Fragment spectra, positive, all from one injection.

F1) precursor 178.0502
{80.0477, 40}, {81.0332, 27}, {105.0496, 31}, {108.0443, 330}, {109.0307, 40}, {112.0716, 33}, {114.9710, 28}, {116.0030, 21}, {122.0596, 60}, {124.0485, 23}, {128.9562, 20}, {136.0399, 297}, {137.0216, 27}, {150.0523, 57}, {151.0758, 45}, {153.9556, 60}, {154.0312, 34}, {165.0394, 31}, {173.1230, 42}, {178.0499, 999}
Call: C9H8NO3+; most likely C9H7NO3 as [M+H]+. No structure assigned. This scan alone may not settle the call. Estimated probability 0.84. Elutes at 1.0 min.
Peak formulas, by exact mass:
178.0499 C9H8NO3+ precursor
136.0399 C7H6NO2+
122.0596 C7H8NO+
108.0443 C6H6NO+
81.0332 C5H5O+
Candidates, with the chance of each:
N-Acetyl Mesalazine, CC(=O)Nc1ccc(O)c(C(=O)O)c1 as [M+H-H2O]+: 0.15
7-hydroxy-4-iminochromen-2-one, N=C1CC(=O)Oc2cc(O)ccc21 as [M+H]+: 0.05
4-acetamidosalicylic acid, CC(=O)Nc1ccc(C(=O)O)c(O)c1 as [M+H-H2O]+: 0.03
something else: 0.77

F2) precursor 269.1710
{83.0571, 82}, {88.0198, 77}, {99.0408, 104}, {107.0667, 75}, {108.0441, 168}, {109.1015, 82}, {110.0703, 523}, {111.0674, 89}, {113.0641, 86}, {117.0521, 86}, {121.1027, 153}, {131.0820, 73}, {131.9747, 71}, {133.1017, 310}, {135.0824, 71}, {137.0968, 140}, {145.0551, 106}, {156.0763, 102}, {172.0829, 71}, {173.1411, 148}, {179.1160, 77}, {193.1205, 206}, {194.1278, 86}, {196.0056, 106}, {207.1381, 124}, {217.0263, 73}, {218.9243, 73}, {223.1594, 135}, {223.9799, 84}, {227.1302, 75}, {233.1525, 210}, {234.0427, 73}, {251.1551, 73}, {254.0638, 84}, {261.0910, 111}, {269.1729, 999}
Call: Low-mass fragments fit 156.0763 C6H10N3O2+. No formula scored well. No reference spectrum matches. Elutes at 1.0 min.

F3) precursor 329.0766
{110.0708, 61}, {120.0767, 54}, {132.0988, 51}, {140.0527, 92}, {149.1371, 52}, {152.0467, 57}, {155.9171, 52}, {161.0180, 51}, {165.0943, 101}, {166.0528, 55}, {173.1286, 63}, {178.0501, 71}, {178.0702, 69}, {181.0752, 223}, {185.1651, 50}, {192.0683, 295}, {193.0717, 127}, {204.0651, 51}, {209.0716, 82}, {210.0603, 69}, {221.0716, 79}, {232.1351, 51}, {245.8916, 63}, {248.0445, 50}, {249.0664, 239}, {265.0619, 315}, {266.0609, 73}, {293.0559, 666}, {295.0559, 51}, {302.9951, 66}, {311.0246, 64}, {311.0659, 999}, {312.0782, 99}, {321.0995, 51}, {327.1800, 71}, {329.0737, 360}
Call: Ion formula probably C16H13N2O6+. Estimated probability 0.85. Elutes at 1.1 min.
Peak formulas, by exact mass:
329.0737 C16H13N2O6+ precursor
311.0659 C16H11N2O5+
293.0559 C16H9N2O4+
265.0619 C15H9N2O3+
249.0664 C15H9N2O2+
221.0716 C14H9N2O+
209.0716 C13H9N2O+
204.0651 C11H10NO3+
192.0683 C13H8N2+•
181.0752 C12H9N2+
178.0501 C9H8NO3+

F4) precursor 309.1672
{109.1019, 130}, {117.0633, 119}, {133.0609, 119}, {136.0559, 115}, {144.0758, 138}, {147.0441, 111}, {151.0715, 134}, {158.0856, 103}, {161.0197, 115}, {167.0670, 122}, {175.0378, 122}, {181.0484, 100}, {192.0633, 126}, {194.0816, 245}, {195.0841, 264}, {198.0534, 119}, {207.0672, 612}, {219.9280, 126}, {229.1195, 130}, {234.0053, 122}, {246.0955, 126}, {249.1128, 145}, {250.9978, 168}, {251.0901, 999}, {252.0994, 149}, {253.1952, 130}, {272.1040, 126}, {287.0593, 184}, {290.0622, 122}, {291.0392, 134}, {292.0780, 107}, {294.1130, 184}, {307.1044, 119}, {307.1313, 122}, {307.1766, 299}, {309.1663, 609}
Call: Low-mass fragments fit 144.0758 C5H10N3O2+, 109.1019 C8H13+. No formula scored well. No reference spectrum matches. Elutes at 1.2 min.

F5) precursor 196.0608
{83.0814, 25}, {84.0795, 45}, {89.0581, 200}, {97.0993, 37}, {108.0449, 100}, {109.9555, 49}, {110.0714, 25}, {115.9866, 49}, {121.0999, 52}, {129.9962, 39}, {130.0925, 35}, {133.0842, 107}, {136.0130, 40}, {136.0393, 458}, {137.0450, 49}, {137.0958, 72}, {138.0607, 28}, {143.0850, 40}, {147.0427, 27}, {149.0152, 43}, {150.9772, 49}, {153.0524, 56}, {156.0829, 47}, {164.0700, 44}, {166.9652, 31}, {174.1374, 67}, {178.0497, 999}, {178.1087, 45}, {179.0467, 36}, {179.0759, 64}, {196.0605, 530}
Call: Tentatively N-Acetyl Mesalazine, CC(=O)Nc1ccc(O)c(C(=O)O)c1 or a related isomer (C9H9NO4, [M+H]+). This scan alone may not settle the call. Estimated probability 0.56. Elutes at 1.3 min.
Peak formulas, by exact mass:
196.0605 C9H10NO4+ precursor
178.0497 C9H8NO3+
136.0393 C7H6NO2+
108.0449 C6H6NO+
Candidates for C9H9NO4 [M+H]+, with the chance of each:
N-Acetyl Mesalazine, CC(=O)Nc1ccc(O)c(C(=O)O)c1: 0.35
4-acetamidosalicylic acid, CC(=O)Nc1ccc(C(=O)O)c(O)c1: 0.06
something else: 0.59

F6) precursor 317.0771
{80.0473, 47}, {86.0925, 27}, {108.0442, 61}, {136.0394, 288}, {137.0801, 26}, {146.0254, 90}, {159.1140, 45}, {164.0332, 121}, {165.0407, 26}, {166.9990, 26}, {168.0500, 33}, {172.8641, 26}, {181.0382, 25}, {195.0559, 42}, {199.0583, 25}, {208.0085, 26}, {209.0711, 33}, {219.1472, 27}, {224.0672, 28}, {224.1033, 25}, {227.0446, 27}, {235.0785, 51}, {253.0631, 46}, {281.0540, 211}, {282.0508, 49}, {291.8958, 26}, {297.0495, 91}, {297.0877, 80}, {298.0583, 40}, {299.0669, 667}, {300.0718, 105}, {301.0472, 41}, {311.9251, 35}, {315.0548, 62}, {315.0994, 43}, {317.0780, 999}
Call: Ion formula probably C15H13N2O6+. Estimated probability 0.57. Elutes at 1.4 min.
Peak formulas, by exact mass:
317.0780 C15H13N2O6+ precursor
301.0472 C14H9N2O6+
299.0669 C15H11N2O5+
281.0540 C15H9N2O4+
227.0446 C12H7N2O3+
209.0711 C13H9N2O+
195.0559 C12H7N2O+
164.0332 C8H6NO3+
136.0394 C7H6NO2+
108.0442 C6H6NO+

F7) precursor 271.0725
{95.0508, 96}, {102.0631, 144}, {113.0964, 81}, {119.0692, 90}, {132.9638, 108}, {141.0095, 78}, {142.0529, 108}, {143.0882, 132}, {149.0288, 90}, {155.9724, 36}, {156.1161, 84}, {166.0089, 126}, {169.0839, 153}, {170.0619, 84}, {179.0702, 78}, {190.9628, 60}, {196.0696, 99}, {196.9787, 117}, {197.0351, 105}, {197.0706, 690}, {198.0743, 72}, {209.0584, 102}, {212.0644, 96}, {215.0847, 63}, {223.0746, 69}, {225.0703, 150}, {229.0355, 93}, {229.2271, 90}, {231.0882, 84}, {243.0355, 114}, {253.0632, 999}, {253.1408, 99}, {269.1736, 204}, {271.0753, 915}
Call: Precursor loses C2H2O3 to 197.0706. Low-mass fragments fit 119.0692 C5H11O3+, 113.0964 C7H13O+. Ranked ion formulas (unconfirmed): C9H16N2NaO4S+ (57% of fragment height). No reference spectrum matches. Elutes at 1.5 min.

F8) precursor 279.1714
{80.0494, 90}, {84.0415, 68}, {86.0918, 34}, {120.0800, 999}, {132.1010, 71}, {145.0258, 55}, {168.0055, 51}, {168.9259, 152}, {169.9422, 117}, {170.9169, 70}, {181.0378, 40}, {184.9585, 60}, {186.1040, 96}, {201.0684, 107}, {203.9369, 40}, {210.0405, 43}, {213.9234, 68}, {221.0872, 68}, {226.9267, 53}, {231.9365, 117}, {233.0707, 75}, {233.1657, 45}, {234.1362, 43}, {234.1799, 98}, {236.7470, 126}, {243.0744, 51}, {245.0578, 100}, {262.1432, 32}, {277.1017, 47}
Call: C15H23N2O3+; most likely C15H22N2O3 as [M+H]+. No structure assigned. Class: Carboxylic acids and derivatives. Estimated probability 0.81. Elutes at 1.5 min.
Peak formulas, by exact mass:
233.1657 C14H21N2O+
132.1010 C6H14NO2+
120.0800 C8H10N+
80.0494 C5H6N+

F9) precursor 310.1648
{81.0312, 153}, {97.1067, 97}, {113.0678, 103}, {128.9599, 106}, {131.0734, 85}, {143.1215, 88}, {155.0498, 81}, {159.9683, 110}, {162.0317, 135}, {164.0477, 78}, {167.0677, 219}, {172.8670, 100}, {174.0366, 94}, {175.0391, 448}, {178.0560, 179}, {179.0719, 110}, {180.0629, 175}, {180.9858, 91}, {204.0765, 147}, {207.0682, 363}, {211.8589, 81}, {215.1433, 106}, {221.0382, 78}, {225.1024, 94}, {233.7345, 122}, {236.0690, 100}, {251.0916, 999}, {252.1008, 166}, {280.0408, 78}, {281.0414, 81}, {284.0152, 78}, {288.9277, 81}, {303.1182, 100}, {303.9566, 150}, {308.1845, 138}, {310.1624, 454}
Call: Ion formula probably C16H24NO5+. Elutes at 1.6 min.

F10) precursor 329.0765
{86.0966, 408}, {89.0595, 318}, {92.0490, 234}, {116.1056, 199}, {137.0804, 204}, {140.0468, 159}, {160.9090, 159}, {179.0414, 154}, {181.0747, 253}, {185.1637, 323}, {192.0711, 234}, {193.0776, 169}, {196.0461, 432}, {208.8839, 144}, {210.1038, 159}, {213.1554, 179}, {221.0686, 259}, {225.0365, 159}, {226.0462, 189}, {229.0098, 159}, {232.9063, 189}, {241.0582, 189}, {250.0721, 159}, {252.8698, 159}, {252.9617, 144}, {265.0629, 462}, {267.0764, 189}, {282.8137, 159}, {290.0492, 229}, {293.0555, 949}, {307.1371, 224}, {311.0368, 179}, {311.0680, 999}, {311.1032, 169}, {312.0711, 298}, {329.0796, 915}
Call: Precursor loses 2 H2O to 293.0555. Low-mass fragments fit 92.0490 C6H6N+, 89.0595 C4H9O2+, 86.0966 C5H12N+. No formula scored well. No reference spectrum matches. Elutes at 1.6 min.

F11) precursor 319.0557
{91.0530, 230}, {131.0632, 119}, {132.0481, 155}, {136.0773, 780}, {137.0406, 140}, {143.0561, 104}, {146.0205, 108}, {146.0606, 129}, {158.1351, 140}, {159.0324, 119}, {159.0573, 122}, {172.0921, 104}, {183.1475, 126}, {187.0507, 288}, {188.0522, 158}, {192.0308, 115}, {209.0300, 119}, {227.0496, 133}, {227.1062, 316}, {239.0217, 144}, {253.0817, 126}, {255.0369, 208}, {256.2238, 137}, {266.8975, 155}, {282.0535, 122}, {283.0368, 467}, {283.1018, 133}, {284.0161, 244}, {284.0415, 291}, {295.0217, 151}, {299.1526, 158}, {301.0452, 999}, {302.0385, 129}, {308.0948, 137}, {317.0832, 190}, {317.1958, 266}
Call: Precursor loses H2O to 301.0452. No formula scored well. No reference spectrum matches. Elutes at 2.0 min.

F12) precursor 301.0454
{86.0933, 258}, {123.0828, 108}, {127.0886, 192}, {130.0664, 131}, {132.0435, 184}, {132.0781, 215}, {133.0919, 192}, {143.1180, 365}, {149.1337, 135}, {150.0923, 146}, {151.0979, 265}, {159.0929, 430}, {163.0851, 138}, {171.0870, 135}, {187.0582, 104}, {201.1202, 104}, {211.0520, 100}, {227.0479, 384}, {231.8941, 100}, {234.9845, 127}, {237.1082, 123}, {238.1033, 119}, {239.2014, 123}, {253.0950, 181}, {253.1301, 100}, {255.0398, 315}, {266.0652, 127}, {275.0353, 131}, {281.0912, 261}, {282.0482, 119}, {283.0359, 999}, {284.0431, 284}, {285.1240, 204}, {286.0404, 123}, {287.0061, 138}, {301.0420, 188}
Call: Ion formula probably C14H9N2O6+. Much of the strong signal is not assigned to this ion. Elutes at 2.1 min.

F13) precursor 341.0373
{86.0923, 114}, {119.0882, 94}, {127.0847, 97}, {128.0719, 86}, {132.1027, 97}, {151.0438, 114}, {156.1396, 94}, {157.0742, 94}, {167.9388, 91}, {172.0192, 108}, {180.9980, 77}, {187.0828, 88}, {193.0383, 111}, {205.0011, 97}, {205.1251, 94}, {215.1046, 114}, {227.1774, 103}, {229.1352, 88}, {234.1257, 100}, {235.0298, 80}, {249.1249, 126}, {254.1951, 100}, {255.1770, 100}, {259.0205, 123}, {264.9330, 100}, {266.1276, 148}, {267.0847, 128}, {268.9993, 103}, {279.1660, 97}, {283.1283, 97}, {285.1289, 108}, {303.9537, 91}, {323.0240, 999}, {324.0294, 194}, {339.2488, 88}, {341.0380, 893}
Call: Low-mass fragments fit 132.1027 C6H14NO2+. No formula scored well. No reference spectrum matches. Elutes at 2.1 min.

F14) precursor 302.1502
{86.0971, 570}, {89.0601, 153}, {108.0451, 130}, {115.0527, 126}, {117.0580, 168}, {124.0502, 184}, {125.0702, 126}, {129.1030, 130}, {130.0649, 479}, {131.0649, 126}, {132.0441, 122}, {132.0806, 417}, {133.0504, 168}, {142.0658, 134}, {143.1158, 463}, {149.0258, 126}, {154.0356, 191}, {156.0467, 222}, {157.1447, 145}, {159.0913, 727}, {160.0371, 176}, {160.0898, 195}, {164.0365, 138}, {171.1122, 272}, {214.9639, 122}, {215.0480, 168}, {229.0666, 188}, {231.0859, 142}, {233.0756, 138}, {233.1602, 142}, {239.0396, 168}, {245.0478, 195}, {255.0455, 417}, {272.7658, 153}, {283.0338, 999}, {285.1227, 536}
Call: Ion formula probably C16H20N3O3+. Elutes at 2.1 min.

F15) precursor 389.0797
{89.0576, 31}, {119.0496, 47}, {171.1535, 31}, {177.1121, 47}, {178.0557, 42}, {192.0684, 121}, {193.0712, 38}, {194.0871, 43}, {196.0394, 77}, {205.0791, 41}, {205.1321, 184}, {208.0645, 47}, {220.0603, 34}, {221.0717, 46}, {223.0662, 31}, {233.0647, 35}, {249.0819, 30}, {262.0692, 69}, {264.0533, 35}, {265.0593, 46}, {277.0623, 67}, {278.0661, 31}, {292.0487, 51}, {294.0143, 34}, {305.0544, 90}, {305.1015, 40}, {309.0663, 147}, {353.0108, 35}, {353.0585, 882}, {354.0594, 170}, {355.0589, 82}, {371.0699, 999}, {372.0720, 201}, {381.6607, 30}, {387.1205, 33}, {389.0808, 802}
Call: Precursor loses H2O to 371.0699, 2 H2O to 353.0585. Ranked ion formulas (unconfirmed): C18H17N2O6S+ (84% of fragment height). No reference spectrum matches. Elutes at 2.2 min.

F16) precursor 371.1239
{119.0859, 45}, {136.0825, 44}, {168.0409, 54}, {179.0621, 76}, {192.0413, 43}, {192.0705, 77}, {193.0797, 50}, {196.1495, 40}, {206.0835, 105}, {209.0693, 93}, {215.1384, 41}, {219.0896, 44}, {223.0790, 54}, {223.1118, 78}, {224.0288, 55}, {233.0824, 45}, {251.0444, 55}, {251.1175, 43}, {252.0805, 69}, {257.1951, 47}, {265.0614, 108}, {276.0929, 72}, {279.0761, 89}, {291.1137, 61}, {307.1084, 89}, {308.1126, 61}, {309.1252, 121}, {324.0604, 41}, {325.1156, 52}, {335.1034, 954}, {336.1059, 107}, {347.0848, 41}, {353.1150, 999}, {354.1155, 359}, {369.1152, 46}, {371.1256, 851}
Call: Ion formula probably C19H19N2O6+. Estimated probability 0.83. Elutes at 2.2 min.
Peak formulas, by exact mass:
371.1256 C19H19N2O6+ precursor
353.1150 C19H17N2O5+
335.1034 C19H15N2O4+
309.1252 C18H17N2O3+
307.1084 C18H15N2O3+
291.1137 C18H15N2O2+
279.0761 C16H11N2O3+
265.0614 C15H9N2O3+
251.1175 C16H15N2O+
223.1118 C16H15O+
206.0835 C14H10N2+•
119.0859 C9H11+

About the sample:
Organism or sample type: Homo sapiens
Instrument: maXis
This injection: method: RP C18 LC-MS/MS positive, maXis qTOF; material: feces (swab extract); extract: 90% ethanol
Project: AMG 500 antibiotics 09222016
